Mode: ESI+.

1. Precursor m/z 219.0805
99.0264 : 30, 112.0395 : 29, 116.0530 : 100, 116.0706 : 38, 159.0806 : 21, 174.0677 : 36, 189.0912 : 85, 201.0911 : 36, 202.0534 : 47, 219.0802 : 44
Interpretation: Ion C8H15N2O3S+, likely [M+H]+ of C8H14N2O3S; structure open. Class: Carboxylic acids and derivatives. A better scan would help confirm this. (p = 0.92). RT 386 s.
Fragment ions: 219.0802 precursor; 202.0534 C8H12NO3S+ loss of NH3; 116.0706 C5H10NO2+ loss of C3H5NOS; 116.0530 C5H10NS+ loss of C3H5NO3; 112.0395 C5H6NO2+ loss of C3H9NOS; 99.0264 C5H7S+ loss of C3H8N2O3
Possible structures for C8H14N2O3S [M+H]+ (probability): CC1(C)NC(C(=O)NCC(=O)O)CS1 (in silico): 0.10; C=CCSCC(N)C(=O)NCC(=O)O (in silico): 0.04; not listed: 0.86

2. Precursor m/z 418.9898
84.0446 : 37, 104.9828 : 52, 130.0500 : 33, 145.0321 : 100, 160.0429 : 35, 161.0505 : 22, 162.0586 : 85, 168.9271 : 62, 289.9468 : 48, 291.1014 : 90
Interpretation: Mass differences fit C5H7NO3 to 289.9468. Low-mass fragments fit 130.0500 C5H8NO3+, 84.0446 C4H6NO+. RT 376 s.

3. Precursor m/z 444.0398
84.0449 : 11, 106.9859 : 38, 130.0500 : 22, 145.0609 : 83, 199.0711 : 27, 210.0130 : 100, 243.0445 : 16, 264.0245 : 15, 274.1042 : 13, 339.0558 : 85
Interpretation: Low-mass fragments fit 145.0609 C5H9N2O3+, 130.0500 C5H8NO3+, 84.0449 C4H6NO+. RT 370 s.

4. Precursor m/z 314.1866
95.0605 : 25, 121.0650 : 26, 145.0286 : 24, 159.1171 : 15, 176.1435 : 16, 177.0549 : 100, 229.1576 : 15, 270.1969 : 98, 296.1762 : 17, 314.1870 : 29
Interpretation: Ion formula probably C18H24N3O2+. (p = 0.69). RT 383 s.
Fragment ions: 314.1870 precursor; 296.1762 C18H22N3O+ loss of H2O; 270.1969 C17H24N3+ loss of CO2; 229.1576 C14H19N3+•; 176.1435 C12H18N+ loss of C6H6N2O2; 159.1171 C12H15+ loss of C6H9N3O2; 145.0286 C9H5O2+ loss of C9H19N3; 121.0650 C8H9O+ loss of C10H15N3O; 95.0605 C5H7N2+

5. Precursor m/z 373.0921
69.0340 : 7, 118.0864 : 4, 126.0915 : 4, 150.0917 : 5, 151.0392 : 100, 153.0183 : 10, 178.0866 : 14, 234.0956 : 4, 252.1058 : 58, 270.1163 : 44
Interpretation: Formula candidates: C17H17ClF3N2O2+ 0.14. Low-mass fragments fit 69.0340 C4H5O+. RT 371 s.

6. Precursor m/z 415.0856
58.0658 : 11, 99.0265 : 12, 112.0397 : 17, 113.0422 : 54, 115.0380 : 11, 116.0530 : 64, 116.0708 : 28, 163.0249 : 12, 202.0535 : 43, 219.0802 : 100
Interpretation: Low-mass fragments fit 116.0708 C5H10NO2+, 112.0397 C5H6NO2+, 58.0658 C3H8N+. RT 388 s.

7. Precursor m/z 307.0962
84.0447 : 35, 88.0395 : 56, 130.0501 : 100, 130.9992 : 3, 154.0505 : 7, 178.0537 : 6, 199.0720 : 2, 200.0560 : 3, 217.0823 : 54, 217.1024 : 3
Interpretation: Tentatively Glutamyl-S-(C3H5)-Cysteine sulfoxide, CC=C[S+]([O-])CC(NC(=O)CCC(N)C(=O)O)C(=O)O (C11H18N2O6S, [M+H]+). Class: Carboxylic acids and derivatives. (p = 0.60). RT 378 s.
Fragment ions: 217.0823 C8H13N2O5+ loss of C3H6OS; 178.0537 C6H12NO3S+ loss of C5H7NO3; 154.0505 C7H8NO3+ loss of C4H11NO3S; 130.0501 C5H8NO3+ loss of C6H11NO3S; 88.0395 C3H6NO2+; 84.0447 C4H6NO+
Possible structures for C11H18N2O6S [M+H]+ (probability): Glutamyl-S-(C3H5)-Cysteine sulfoxide, CC=C[S+]([O-])CC(NC(=O)CCC(N)C(=O)O)C(=O)O: 0.60; not listed: 0.40

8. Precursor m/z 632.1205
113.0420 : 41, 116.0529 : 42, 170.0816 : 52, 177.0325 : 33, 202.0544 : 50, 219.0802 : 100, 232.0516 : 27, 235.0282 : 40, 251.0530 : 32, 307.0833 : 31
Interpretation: Low-mass fragments fit 170.0816 C8H12NO3+. RT 370 s.

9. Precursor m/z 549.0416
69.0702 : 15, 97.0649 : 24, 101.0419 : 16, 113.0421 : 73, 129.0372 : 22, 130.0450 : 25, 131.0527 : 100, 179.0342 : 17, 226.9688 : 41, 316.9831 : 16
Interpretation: Low-mass fragments fit 97.0649 C6H9O+, 69.0702 C5H9+. RT 380 s.

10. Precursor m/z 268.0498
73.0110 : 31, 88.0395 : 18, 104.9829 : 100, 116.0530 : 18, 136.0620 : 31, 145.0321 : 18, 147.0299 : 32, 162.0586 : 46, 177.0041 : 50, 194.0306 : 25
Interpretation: Ion C9H18NO2S3+, likely [M+H]+ of C9H17NO2S3; structure open. Class: Carboxylic acids and derivatives. (p = 0.88). RT 377 s.
Fragment ions: 194.0306 C6H12NO2S2+ loss of C3H6S; 177.0041 C6H9O2S2+ loss of C3H9NS; 162.0586 C6H12NO2S+ loss of C3H6S2; 147.0299 C6H11S2+ loss of C3H7NO2S; 145.0321 C6H9O2S+ loss of C3H9NS2; 116.0530 C5H10NS+ loss of C4H8O2S2; 104.9829 C3H5S2+ loss of C6H13NO2S; 88.0395 C3H6NO2+ loss of C6H12S3; 73.0110 C3H5S+ loss of C6H13NO2S2
Possible structures for C9H17NO2S3 [M+H]+ (probability): C=CCSSC(CC)SCC(N)C(=O)O (in silico): 0.17; not listed: 0.83

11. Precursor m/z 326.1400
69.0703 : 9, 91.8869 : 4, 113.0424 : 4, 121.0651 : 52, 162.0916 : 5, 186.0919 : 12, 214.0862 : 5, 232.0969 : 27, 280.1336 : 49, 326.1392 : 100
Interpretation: Formula candidates: C19H20NO4+ 0.76. The first would be C19H19NO4 as [M+H]+. Assuming C19H20NO4+: assigned ions: 280.1336 C18H18NO2+, 232.0969 C13H14NO3+, 214.0862 C13H12NO2+, 186.0919 C12H12NO+, 162.0916 C10H12NO+, 121.0651 C8H9O+, 69.0703 C5H9+. Mass differences fit CH2O2 to 280.1336. RT 365 s.

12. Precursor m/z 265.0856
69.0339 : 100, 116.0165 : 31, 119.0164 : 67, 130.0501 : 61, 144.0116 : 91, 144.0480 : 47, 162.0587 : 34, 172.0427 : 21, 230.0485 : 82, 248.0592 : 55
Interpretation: Tentatively CC(CSCC(N)C(=O)NCC(=O)O)C(=O)O or a related isomer (C9H16N2O5S, [M+H]+). Class: Carboxylic acids and derivatives. (p = 0.52). RT 375 s.
Fragment ions: 248.0592 C9H14NO5S+ loss of NH3; 230.0485 C9H12NO4S+ loss of H2O + NH3; 172.0427 C7H10NO2S+ loss of C2H7NO3; 162.0587 C6H12NO2S+ loss of C3H5NO3; 144.0480 C6H10NOS+ loss of C3H7NO4; 144.0116 C5H6NO2S+ loss of C4H11NO3; 130.0501 C5H8NO3+ loss of C4H9NO2S; 119.0164 C4H7O2S+ loss of C5H10N2O3; 116.0165 C4H6NOS+ loss of C5H11NO4; 69.0339 C4H5O+ loss of C5H12N2O4S
Possible structures for C9H16N2O5S [M+H]+ (probability): CC(CSCC(N)C(=O)NCC(=O)O)C(=O)O: 0.45; not listed: 0.55

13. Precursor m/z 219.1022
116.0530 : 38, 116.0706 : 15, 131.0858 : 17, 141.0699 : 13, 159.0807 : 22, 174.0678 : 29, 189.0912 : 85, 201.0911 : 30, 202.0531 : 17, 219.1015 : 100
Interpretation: Ion C13H15O3+, likely [M+H]+ of C13H14O3; structure open. (p = 0.78). RT 387 s.
Fragment ions: 219.1015 precursor; 201.0911 C13H13O2+ loss of H2O; 189.0912 C12H13O2+ loss of CH2O; 174.0678 C11H10O2+•; 159.0807 C11H11O+ loss of C2H4O2; 141.0699 C11H9+ loss of C2H6O3; 131.0858 C10H11+ loss of C3H4O3

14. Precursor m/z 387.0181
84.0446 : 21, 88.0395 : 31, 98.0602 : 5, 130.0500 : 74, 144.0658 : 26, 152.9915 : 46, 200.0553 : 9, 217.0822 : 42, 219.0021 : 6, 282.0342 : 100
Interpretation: Low-mass fragments fit 144.0658 C6H10NO3+, 130.0500 C5H8NO3+, 88.0395 C3H6NO2+, 84.0446 C4H6NO+. RT 379 s.

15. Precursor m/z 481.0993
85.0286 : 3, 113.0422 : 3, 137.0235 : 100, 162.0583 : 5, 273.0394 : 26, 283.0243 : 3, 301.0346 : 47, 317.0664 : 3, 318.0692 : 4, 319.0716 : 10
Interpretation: Ion C21H21O13+, likely [M+H]+ of C21H20O13; structure open. (p = 0.89). RT 369 s.
Fragment ions: 301.0346 C15H9O7+ loss of C6H12O6; 273.0394 C14H9O6+; 137.0235 C7H5O3+

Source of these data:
Mass spectrometer: Q Exactive
Method: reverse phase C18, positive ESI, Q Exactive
Extract: methanol-water 1:1
Material: Onions
Dataset: Burger ingredients common human diet
Tags: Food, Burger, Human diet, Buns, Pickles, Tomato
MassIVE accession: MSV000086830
